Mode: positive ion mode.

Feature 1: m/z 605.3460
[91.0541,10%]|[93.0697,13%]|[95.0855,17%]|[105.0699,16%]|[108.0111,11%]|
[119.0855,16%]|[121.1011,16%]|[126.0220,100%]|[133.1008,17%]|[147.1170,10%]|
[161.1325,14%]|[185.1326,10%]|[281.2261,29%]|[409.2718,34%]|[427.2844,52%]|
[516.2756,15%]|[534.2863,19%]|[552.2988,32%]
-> By mass alone: 161.1325 C12H17+, 147.1170 C11H15+, 133.1008 C10H13+, 121.1011 C9H13+, 119.0855 C9H11+, 105.0699 C8H9+, 95.0855 C7H11+, 93.0697 C7H9+, 91.0541 C7H7+. RT 4.9 min.

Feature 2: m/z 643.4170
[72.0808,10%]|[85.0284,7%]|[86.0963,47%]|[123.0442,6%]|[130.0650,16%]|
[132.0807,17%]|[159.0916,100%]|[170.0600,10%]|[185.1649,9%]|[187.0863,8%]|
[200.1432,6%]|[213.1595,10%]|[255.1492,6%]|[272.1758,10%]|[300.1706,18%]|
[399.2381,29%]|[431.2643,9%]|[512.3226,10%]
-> Likely formula C34H54N6O6 ([M+H]+, ion C34H55N6O6+). RT 5.3 min.
Annotated peaks: 72.0808: C4H10N+; 85.0284: C4H5O2+; 86.0963: C5H12N+; 123.0442: C7H7O2+; 130.0650: C9H8N+; 132.0807: C9H10N+; 159.0916: C10H11N2+; 170.0600: C11H8NO+; 185.1649: C10H21N2O+; 187.0863: C11H11N2O+; 200.1432: C14H18N+; 213.1595: C11H21N2O2+; 255.1492: C16H19N2O+; 272.1758: C16H22N3O+; 300.1706: C17H22N3O2+; 399.2381: C22H31N4O3+; 431.2643: C23H35N4O4+; 512.3226: C28H42N5O4+
Candidates for C34H54N6O6 [M+H]+, with the chance of each: 6% CCC(C)C(N)C(=O)NC(C(=O)NC(Cc1c[nH]c2ccccc12)C(=O)NC(CC(C)C)C(=O)NC(C(=O)O)C(C)CC)C(C)C (in silico); 5% CCC(C)C(NC(=O)C(Cc1c[nH]c2ccccc12)NC(=O)C(NC(=O)C(NC(=O)C(N)CC(C)C)C(C)C)C(C)CC)C(=O)O (in silico); 89% none of these

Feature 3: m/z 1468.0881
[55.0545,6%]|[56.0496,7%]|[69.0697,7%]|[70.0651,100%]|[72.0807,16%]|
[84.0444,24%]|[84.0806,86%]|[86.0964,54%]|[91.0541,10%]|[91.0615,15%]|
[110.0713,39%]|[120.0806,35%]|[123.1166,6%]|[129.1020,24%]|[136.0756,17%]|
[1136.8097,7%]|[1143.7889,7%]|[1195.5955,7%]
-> By mass alone: 136.0756 C8H10NO+, 129.1020 C6H13N2O+, 123.1166 C9H15+, 120.0806 C8H10N+, 110.0713 C5H8N3+, 91.0541 C7H7+, 86.0964 C5H12N+, 84.0806 C5H10N+, 84.0444 C4H6NO+, 72.0807 C4H10N+, 70.0651 C4H8N+, 69.0697 C5H9+, 56.0496 C3H6N+, 55.0545 C4H7+. RT 5.0 min.

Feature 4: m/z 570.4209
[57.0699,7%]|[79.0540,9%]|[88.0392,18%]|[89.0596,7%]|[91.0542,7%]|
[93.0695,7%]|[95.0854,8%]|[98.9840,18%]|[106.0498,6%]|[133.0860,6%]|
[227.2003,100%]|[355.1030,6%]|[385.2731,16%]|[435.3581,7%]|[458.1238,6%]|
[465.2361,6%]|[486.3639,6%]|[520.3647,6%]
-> [M+NH4]+ of C28H56O10; a weak lead is CCCCCCCCCCCC(=O)OCCOCCOCCOCCOCCOCCOCCOCCO or something close to it. RT 7.9 min.
Annotated peaks: 57.0699: C4H9+; 79.0540: C6H7+; 89.0596: C4H9O2+; 91.0542: C7H7+; 93.0695: C7H9+; 95.0854: C7H11+; 133.0860: C6H13O3+; 227.2003: C14H27O2+
Candidates for C28H56O10 [M+NH4]+, with the chance of each: 54% CCCCCCCCCCCC(=O)OCCOCCOCCOCCOCCOCCOCCOCCO; 46% none of these

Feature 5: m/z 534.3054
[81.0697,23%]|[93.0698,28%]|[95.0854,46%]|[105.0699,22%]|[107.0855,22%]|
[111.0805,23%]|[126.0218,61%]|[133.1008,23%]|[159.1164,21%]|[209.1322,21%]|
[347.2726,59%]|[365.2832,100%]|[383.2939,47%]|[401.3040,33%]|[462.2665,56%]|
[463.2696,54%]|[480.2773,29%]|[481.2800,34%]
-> By mass alone: 159.1164 C12H15+, 133.1008 C10H13+, 111.0805 C7H11O+, 107.0855 C8H11+, 105.0699 C8H9+, 95.0854 C7H11+, 93.0698 C7H9+, 81.0697 C6H9+. RT 6.0 min.

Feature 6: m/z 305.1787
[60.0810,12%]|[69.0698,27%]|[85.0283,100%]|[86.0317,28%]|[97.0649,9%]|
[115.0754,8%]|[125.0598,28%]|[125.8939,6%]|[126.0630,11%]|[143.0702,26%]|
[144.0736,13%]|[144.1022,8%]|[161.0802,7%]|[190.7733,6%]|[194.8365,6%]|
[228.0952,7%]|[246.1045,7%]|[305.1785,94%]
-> Likely formula C14H25NO6 ([M+H]+, ion C14H26NO6+). What was isolated is the M+1 isotope of that ion. RT 3.1 min.

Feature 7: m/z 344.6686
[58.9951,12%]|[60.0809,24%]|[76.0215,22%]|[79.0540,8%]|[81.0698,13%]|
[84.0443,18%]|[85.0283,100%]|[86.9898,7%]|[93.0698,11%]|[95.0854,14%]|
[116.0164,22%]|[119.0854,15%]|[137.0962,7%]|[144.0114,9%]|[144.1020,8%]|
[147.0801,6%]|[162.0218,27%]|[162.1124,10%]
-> By mass alone: 144.1020 C7H14NO2+, 137.0962 C9H13O+, 119.0854 C9H11+, 95.0854 C7H11+, 93.0698 C7H9+, 85.0283 C4H5O2+, 84.0443 C4H6NO+, 81.0698 C6H9+, 79.0540 C6H7+, 60.0809 C3H10N+. RT 4.1 min.

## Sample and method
Source: Mus musculus
Instrument: Q Exactive
Genotype: Baat knockout
Material: gallbladder
Extract: 70% methanol
Data set: BAAT knockout mouse metabolome
Keywords: Mouse, bile acid, BAAT
